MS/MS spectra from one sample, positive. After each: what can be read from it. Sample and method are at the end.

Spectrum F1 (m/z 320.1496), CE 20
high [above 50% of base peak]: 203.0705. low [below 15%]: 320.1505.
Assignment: Ion formula probably C17H22NO5+. This scan alone may not settle the call.

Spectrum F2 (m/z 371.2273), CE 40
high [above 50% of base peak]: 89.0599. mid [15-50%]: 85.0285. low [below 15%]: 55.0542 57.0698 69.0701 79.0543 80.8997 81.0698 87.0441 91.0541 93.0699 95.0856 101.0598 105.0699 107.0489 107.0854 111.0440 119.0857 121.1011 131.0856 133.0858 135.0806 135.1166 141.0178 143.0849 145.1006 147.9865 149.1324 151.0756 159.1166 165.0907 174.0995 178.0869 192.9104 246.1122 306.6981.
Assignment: Tentatively Octaethylene glycol, OCCOCCOCCOCCOCCOCCOCCOCCO or a related isomer (C16H34O9, [M+H]+). This scan alone may not settle the call.
Chance of each structure for C16H34O9 [M+H]+: Octaethylene glycol, OCCOCCOCCOCCOCCOCCOCCOCCO: 39% | other: 61%

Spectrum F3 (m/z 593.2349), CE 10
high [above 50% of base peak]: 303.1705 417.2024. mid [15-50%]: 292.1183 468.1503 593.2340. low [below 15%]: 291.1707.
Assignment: Neutral losses: C6H8O6 to 417.2024. Candidate ion formulas, none certain: C28H37N2O12+ 0.61. Under C28H37N2O12+: main product ions: 468.1503 C21H26NO11+, 417.2024 C22H29N2O6+, 303.1705 C17H23N2O3+, 292.1183 C15H18NO5+, 291.1707 C16H23N2O3+. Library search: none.

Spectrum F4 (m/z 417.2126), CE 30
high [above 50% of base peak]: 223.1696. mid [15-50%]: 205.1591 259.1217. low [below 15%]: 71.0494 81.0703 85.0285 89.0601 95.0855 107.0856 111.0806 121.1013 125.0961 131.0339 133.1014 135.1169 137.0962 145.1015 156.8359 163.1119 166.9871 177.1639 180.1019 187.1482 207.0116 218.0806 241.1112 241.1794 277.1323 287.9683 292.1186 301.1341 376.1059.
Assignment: Main product ions: 223.1696 C14H23O2+, 205.1591 C14H21O+, 137.0962 C9H13O+, 125.0961 C8H13O+. Ion formula probably C20H33O9+.

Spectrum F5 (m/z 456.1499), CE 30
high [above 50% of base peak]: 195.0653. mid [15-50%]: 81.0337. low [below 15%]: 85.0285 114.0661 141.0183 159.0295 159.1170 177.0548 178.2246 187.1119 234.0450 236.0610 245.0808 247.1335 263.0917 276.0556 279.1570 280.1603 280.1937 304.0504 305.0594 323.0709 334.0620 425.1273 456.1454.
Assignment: C20H26NO11+; most likely C20H22O11 as [M+NH4]+. No structure assigned. This scan alone may not settle the call.

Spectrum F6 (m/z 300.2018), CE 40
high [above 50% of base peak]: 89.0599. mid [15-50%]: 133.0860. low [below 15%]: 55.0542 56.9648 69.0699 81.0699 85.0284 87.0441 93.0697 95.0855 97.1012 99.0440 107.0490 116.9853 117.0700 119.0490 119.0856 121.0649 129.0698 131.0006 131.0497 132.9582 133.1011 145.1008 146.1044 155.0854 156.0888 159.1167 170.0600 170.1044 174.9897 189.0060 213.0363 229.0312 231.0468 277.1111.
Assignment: Main product ions: 133.0860 C6H13O3+, 97.1012 C7H13+, 89.0599 C4H9O2+. Tentatively Hexaethylene glycol, OCCOCCOCCOCCOCCOCCO (C12H26O7, [M+NH4]+).
Chance of each structure for C12H26O7 [M+NH4]+: Hexaethylene glycol, OCCOCCOCCOCCOCCOCCO: 62% | other: 38%

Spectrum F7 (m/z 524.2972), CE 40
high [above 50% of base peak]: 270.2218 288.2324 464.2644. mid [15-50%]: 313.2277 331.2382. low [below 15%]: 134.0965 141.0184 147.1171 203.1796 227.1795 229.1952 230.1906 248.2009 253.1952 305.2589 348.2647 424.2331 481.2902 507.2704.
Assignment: Fragment formulas: 464.2644 C25H38NO7+, 331.2382 C20H31N2O2+, 288.2324 C19H30NO+, 270.2218 C19H28N+. C26H42N3O8+; most likely C26H41N3O8 as [M+H]+. No structure assigned.

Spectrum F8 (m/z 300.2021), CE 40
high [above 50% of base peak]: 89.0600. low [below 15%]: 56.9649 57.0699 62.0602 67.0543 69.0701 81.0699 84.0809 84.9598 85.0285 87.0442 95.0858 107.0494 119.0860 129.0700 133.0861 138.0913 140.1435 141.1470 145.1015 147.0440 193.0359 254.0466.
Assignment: Peaks explained: 133.0861 C6H13O3+, 89.0600 C4H9O2+. [M+NH4]+ of C12H26O7, probably Hexaethylene glycol, OCCOCCOCCOCCOCCOCCO. Likely class: Organooxygen compounds.
Chance of each structure for C12H26O7 [M+NH4]+: Hexaethylene glycol, OCCOCCOCCOCCOCCOCCO: 85% | other: 15%

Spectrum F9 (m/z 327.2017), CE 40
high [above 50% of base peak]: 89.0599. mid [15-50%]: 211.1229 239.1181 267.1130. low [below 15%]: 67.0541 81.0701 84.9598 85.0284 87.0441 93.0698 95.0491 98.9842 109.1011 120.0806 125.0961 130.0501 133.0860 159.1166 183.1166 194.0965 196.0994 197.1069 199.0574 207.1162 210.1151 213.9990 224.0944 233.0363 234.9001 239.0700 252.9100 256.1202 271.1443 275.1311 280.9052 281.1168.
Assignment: Fragments: 133.0860 C6H13O3+, 125.0961 C8H13O+, 89.0599 C4H9O2+, 85.0284 C4H5O2+. Tentatively heptaethylene glycol, OCCOCCOCCOCCOCCOCCOCCO (C14H30O8, [M+H]+). Likely class: Organooxygen compounds.
Chance of each structure for C14H30O8 [M+H]+: heptaethylene glycol, OCCOCCOCCOCCOCCOCCOCCO: 62% | other: 38%

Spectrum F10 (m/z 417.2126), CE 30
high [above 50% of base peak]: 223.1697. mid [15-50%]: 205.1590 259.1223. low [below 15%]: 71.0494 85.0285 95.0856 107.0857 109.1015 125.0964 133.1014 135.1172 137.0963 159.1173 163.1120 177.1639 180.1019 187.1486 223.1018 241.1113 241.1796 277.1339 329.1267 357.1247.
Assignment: Peaks explained: 223.1697 C14H23O2+, 205.1590 C14H21O+. Ion formula probably C20H33O9+.

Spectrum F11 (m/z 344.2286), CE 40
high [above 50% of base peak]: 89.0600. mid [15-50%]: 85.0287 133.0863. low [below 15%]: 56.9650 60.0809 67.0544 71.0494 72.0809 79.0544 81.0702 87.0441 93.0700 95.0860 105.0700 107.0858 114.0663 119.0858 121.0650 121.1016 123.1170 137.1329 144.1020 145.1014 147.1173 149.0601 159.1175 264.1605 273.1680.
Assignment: Tentatively heptaethylene glycol, OCCOCCOCCOCCOCCOCCOCCO (C14H30O8, [M+NH4]+). Likely class: Organooxygen compounds.
Chance of each structure for C14H30O8 [M+NH4]+: heptaethylene glycol, OCCOCCOCCOCCOCCOCCOCCO: 60% | other: 40%

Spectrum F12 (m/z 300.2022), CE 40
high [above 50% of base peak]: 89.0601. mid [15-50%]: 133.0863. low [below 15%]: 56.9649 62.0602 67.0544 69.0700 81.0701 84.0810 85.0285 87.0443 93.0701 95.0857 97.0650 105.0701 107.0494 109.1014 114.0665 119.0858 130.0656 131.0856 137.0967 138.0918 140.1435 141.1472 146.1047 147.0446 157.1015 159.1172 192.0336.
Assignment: Main product ions: 133.0863 C6H13O3+, 89.0601 C4H9O2+, 81.0701 C6H9+. [M+NH4]+ of C12H26O7, probably Hexaethylene glycol, OCCOCCOCCOCCOCCOCCO. Likely class: Organooxygen compounds.
Chance of each structure for C12H26O7 [M+NH4]+: Hexaethylene glycol, OCCOCCOCCOCCOCCOCCO: 83% | other: 17%

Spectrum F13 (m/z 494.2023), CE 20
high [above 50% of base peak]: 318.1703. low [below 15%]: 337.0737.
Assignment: Neutral losses: C6H8O6 to 318.1703. Ion formula probably C24H32NO10+.

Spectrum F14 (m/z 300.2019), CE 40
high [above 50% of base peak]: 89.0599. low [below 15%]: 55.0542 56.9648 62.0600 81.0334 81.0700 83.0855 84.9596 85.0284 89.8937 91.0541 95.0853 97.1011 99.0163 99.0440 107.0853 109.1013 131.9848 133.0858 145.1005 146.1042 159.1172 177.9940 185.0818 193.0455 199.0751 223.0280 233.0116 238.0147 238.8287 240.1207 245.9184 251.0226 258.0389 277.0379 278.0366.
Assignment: Main product ions: 97.1011 C7H13+, 89.0599 C4H9O2+. Tentatively Hexaethylene glycol, OCCOCCOCCOCCOCCOCCO (C12H26O7, [M+NH4]+).
Chance of each structure for C12H26O7 [M+NH4]+: Hexaethylene glycol, OCCOCCOCCOCCOCCOCCO: 62% | other: 38%

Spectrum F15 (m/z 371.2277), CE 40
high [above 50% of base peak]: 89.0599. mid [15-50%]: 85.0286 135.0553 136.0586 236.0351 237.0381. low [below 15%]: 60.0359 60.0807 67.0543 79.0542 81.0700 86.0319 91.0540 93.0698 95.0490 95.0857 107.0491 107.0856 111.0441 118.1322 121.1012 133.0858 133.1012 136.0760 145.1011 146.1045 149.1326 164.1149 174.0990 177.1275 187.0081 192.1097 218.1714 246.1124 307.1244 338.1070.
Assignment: Tentatively Octaethylene glycol, OCCOCCOCCOCCOCCOCCOCCOCCO (C16H34O9, [M+H]+). This scan alone may not settle the call.
Chance of each structure for C16H34O9 [M+H]+: Octaethylene glycol, OCCOCCOCCOCCOCCOCCOCCOCCO: 51% | other: 49%

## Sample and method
Source given for the study: Homo sapiens
Title: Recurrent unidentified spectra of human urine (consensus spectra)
